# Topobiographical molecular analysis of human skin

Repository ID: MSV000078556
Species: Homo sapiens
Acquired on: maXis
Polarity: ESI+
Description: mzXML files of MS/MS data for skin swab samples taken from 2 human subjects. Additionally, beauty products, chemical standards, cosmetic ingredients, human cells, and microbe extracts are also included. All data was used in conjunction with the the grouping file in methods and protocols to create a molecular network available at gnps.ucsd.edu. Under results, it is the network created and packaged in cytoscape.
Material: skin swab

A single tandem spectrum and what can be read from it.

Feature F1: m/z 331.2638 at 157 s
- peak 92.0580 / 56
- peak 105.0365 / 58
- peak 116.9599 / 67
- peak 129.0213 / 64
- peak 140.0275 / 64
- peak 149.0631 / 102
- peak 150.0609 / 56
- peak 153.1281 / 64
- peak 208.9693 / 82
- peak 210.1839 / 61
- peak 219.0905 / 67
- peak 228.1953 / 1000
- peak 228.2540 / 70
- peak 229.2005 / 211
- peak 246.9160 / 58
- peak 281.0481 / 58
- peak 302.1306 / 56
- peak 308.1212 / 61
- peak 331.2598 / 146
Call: Ion formula probably C20H36NaO2+. Another ion of the same compound would help confirm this. Some main peaks are unassigned, so the spectrum may be mixed.
